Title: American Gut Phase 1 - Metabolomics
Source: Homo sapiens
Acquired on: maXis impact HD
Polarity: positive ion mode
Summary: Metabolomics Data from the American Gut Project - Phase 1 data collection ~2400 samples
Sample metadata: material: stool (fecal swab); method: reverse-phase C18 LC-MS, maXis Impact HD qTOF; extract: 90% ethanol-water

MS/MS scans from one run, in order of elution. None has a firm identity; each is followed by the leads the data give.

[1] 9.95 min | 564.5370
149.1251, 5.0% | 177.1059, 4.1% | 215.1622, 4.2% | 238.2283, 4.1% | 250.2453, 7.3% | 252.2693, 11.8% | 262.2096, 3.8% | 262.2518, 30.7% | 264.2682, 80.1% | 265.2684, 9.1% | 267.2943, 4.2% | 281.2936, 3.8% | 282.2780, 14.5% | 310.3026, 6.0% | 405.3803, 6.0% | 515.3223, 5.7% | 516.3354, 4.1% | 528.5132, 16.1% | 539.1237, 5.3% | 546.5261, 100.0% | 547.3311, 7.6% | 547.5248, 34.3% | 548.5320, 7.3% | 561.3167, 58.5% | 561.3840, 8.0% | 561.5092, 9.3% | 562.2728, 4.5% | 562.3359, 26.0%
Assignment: Ion formula C36H70NO3+; adduct and structure open.

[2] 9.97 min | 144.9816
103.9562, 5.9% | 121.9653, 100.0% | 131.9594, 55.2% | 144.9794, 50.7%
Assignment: Likely inorganic or metal-containing ion. Estimated probability 0.80.

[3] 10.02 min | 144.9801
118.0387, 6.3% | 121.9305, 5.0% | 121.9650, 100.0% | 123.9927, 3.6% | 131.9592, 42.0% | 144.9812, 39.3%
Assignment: Ion formula probably C2H7ClO3P+. This scan alone may not settle the call. Some main peaks are unassigned, so the spectrum may be mixed.

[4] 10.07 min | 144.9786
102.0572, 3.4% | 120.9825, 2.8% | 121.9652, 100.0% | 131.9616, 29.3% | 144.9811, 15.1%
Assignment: Likely inorganic or metal-containing ion. This scan alone may not settle the call. Estimated probability 0.56.

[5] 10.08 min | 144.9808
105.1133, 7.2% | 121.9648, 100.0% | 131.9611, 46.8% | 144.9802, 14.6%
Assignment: Ion formula probably C2H7ClO3P+. Some main peaks are unassigned, so the spectrum may be mixed.

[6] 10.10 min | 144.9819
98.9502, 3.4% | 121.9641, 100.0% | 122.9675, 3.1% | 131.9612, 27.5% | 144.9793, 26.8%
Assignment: Likely inorganic or metal-containing ion. Estimated probability 0.80.

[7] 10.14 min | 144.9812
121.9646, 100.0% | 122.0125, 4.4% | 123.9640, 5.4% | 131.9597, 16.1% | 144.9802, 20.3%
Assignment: Likely inorganic or metal-containing ion. Estimated probability 0.80.

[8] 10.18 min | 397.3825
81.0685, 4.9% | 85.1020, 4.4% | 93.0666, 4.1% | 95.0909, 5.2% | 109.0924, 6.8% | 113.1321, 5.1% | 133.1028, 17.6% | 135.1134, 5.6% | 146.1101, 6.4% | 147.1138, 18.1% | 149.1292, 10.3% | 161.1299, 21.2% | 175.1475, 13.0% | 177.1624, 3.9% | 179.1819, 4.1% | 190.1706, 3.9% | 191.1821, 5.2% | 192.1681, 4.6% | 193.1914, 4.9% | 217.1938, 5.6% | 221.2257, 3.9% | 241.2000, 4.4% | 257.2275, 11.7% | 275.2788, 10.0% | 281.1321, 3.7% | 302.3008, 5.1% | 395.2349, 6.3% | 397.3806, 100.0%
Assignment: Ion formula C29H49+; adduct and structure open.

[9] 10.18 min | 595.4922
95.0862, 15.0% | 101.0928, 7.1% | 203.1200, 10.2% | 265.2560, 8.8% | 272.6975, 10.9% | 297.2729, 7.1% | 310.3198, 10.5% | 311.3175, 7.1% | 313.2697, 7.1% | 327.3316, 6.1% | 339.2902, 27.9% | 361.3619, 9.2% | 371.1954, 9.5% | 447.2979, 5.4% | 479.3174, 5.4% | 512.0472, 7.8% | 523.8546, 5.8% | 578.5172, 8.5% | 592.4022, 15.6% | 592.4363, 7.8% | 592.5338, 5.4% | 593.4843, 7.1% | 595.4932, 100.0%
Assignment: Ion formula probably C36H67O6+.

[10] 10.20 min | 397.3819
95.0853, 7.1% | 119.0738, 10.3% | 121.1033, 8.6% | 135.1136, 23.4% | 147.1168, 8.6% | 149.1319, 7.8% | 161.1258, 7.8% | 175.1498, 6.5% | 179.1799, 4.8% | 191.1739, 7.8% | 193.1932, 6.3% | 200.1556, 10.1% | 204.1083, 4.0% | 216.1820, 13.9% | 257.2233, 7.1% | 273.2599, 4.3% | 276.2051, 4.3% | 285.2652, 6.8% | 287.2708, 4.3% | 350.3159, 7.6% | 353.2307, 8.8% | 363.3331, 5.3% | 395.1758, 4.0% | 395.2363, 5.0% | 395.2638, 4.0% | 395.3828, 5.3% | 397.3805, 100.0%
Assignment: Ion formula C29H49+; adduct and structure open. This scan alone may not settle the call.

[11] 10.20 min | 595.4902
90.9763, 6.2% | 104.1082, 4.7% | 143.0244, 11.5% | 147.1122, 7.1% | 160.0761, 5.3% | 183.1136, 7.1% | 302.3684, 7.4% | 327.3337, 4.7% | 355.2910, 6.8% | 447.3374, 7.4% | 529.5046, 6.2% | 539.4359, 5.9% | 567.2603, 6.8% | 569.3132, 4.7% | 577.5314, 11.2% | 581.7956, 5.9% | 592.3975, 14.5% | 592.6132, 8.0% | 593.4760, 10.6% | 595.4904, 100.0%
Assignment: Ion formula probably C36H67O6+. This scan alone may not settle the call.

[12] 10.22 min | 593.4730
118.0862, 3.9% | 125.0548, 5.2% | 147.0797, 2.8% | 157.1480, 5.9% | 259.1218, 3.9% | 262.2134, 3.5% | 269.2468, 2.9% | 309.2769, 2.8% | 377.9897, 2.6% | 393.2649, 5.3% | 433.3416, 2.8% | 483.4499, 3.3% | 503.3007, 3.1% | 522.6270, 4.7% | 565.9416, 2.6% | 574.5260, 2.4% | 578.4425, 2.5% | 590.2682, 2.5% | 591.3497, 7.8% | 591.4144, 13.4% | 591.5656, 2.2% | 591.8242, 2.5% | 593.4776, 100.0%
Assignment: Ion formula probably C36H65O6+. This scan alone may not settle the call.

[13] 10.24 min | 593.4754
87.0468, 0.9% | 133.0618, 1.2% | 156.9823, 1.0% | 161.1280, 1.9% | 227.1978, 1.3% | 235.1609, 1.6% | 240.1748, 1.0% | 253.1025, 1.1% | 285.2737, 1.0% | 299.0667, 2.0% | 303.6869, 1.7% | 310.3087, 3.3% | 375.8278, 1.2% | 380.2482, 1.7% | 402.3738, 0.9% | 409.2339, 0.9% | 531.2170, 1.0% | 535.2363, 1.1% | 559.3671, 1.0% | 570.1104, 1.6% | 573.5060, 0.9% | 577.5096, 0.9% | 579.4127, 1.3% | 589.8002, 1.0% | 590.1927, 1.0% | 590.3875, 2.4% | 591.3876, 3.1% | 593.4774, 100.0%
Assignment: Ion formula probably C36H65O6+. This scan alone may not settle the call.

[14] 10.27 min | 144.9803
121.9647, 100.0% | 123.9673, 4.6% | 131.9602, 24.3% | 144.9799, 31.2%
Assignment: Ion formula probably C2H7ClO3P+. This scan alone may not settle the call. Some main peaks are unassigned, so the spectrum may be mixed.

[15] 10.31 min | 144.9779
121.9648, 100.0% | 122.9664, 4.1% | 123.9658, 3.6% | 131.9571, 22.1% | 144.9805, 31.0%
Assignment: Likely inorganic or metal-containing ion. Estimated probability 0.80.

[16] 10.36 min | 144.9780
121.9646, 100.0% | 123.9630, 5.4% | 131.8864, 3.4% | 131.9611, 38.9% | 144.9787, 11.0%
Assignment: Likely inorganic or metal-containing ion. This scan alone may not settle the call. Estimated probability 0.72.

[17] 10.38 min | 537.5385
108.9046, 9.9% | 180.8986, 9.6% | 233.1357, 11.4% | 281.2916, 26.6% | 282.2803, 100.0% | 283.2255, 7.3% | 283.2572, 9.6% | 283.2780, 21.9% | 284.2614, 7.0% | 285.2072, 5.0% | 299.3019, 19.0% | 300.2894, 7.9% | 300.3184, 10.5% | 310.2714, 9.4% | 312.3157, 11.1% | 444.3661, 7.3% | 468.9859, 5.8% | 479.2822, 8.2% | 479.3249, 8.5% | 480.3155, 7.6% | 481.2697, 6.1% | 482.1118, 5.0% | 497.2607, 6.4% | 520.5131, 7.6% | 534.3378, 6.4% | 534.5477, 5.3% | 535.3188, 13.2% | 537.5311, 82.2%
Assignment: Ion formula probably C34H69N2O2+. This scan alone may not settle the call.

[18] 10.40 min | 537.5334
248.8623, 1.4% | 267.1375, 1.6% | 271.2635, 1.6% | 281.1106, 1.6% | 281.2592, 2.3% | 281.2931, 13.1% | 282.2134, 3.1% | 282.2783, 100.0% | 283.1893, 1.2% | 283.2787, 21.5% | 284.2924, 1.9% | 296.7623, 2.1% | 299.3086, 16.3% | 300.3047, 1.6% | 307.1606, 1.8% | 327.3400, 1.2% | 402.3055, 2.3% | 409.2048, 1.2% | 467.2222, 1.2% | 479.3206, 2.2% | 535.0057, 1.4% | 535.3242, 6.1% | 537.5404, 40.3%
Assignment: Tentatively N-[2-(hexadecanoylamino)ethyl]hexadecanamide, CCCCCCCCCCCCCCCC(=O)NCCNC(=O)CCCCCCCCCCCCCCC or a related isomer (C34H68N2O2, [M+H]+). Class: Fatty Acyls. This scan alone may not settle the call. Estimated probability 0.63.
Ranked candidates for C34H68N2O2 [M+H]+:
N-[2-(hexadecanoylamino)ethyl]hexadecanamide, CCCCCCCCCCCCCCCC(=O)NCCNC(=O)CCCCCCCCCCCCCCC (0.63)
something else (0.37)

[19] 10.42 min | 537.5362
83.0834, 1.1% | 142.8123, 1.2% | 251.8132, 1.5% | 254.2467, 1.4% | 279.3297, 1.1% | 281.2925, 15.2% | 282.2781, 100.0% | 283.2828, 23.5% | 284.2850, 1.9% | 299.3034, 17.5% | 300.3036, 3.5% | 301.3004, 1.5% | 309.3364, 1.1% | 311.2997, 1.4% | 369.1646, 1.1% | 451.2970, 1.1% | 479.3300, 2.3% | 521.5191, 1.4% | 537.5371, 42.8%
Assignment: Tentatively N-[2-(hexadecanoylamino)ethyl]hexadecanamide, CCCCCCCCCCCCCCCC(=O)NCCNC(=O)CCCCCCCCCCCCCCC or a related isomer (C34H68N2O2, [M+H]+). Class: Fatty Acyls. Estimated probability 0.68.
Ranked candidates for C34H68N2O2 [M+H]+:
N-[2-(hexadecanoylamino)ethyl]hexadecanamide, CCCCCCCCCCCCCCCC(=O)NCCNC(=O)CCCCCCCCCCCCCCC (0.68)
something else (0.32)

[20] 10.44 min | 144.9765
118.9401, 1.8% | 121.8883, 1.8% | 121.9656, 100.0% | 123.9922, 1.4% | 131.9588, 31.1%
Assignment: Likely inorganic or metal-containing ion. This scan alone may not settle the call. Estimated probability 0.64.
